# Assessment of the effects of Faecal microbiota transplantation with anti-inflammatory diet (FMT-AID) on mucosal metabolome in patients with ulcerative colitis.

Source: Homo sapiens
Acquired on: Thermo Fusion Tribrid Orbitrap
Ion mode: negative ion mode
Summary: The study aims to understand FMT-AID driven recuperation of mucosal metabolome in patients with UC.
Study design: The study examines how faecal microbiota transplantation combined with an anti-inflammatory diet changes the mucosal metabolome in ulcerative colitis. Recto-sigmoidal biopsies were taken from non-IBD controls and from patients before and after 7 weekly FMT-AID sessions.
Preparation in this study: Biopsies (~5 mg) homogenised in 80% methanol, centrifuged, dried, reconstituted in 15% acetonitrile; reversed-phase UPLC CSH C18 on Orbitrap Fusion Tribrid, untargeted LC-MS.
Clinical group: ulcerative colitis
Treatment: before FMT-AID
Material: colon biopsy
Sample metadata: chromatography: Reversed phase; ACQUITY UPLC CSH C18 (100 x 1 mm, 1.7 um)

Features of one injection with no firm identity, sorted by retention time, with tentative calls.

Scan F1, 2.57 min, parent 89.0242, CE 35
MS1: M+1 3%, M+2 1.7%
TALL (above 25% of base peak) | 89.0241 [C3H5O3- precursor]
SHORT (below 5%) | 71.0136 [C3H3O2- (H2O lost)]; 60.9928 [CHO3- (C2H4 lost)]; 87.0086; 72.0563
What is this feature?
C3H5O3-; most likely C3H6O3 as [M-H]-. No structure assigned. This scan alone may not settle the call. (p = 0.74).
Chance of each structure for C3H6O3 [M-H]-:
Dihydroxyacetone, O=C(CO)CO 0.29
Glyceraldehyde, O=CC(O)CO 0.04
none of these 0.67

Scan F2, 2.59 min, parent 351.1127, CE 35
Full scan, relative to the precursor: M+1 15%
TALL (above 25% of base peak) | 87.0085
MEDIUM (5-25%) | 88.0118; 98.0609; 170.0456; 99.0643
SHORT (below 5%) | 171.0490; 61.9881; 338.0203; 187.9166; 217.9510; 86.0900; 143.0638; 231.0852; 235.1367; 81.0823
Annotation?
C13H20NO10-; most likely C13H21NO10 as [M-H]-. No structure assigned. Likely class: Organooxygen compounds. The selected precursor is its M+1 isotope peak. (p = 0.89)

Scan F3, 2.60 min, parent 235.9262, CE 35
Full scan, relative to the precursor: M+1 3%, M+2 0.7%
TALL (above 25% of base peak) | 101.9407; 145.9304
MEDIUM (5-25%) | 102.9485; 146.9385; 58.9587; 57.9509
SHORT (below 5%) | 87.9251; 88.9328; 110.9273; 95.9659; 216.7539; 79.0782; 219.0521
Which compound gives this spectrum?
Likely inorganic or metal-containing ion. (p = 0.80)

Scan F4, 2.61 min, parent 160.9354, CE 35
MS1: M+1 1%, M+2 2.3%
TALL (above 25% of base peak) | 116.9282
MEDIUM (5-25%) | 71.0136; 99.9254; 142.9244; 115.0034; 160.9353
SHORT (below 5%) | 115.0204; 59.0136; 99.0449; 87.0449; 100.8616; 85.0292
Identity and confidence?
Likely iron adduct ion: FeCH3N3OS-. (p = 0.95)

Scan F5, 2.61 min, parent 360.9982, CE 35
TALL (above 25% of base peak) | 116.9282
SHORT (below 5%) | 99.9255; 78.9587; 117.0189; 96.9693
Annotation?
Likely inorganic or metal-containing ion. (p = 0.80)

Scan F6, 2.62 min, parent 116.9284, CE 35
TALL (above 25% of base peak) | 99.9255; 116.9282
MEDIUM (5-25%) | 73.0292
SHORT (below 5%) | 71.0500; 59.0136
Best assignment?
Likely inorganic or metal-containing ion. (p = 0.65)

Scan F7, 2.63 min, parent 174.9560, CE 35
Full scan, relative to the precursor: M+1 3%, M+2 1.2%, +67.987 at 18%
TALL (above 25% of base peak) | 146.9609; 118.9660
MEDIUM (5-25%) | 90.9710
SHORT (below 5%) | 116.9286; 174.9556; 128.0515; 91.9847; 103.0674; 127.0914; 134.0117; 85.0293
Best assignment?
Likely calcium adduct ion: CaC3H3O6-. (p = 0.89)

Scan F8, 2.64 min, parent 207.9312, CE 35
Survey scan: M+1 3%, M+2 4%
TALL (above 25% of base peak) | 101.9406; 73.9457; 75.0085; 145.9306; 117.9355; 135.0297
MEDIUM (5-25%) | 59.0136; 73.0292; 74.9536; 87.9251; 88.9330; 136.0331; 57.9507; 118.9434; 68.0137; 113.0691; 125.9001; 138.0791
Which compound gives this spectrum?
Likely inorganic or metal-containing ion. (p = 0.80)

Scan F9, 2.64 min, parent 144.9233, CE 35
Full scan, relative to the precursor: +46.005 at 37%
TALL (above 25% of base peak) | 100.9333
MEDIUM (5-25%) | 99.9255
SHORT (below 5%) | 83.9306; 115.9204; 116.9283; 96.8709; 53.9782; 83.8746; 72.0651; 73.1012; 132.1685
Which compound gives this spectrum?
Likely inorganic or metal-containing ion. (p = 0.80)

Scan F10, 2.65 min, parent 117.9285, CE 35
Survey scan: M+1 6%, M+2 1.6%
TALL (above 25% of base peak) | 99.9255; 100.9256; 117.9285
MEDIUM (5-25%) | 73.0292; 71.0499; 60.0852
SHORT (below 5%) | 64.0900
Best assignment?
Likely inorganic or metal-containing ion. (p = 0.80)

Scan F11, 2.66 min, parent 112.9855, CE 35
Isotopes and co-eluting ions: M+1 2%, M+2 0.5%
TALL (above 25% of base peak) | 68.9955 [CF3- (CO2 lost)]
MEDIUM (5-25%) | 69.0344; 84.9904 [CF3O- (CO lost)]; 112.9853 [C2F3O2- precursor]
Identity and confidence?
[M-H]- of C2HF3O2, probably Trifluoroacetic acid, O=C(O)C(F)(F)F. Likely class: Carboxylic acids and derivatives. (p = 0.81).
Chance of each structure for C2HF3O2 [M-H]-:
Trifluoroacetic acid, O=C(O)C(F)(F)F 0.81
none of these 0.19

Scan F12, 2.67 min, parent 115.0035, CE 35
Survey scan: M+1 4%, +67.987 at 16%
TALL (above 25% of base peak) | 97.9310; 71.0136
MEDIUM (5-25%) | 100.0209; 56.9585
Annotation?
Ion formula probably C4H3O4-.

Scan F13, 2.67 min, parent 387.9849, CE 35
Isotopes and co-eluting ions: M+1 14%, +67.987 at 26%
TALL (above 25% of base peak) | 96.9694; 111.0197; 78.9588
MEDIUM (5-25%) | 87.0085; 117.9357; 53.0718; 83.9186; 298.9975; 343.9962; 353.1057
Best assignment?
Likely inorganic or metal-containing ion. (p = 0.80)

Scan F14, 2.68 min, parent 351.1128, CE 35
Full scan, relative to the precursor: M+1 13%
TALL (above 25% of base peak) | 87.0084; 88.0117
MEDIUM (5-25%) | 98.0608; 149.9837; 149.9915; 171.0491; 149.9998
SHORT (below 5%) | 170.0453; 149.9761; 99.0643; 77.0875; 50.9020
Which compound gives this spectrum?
C13H20NO10-; most likely C13H21NO10 as [M-H]-. No structure assigned. Likely class: Organooxygen compounds. The selected precursor is its M+1 isotope peak. (p = 0.90)

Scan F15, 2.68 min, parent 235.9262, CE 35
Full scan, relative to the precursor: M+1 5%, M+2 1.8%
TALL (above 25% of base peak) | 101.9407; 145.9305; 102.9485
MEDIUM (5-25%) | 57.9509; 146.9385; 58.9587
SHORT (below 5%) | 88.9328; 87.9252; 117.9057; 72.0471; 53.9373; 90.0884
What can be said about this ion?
Likely inorganic or metal-containing ion. (p = 0.80)
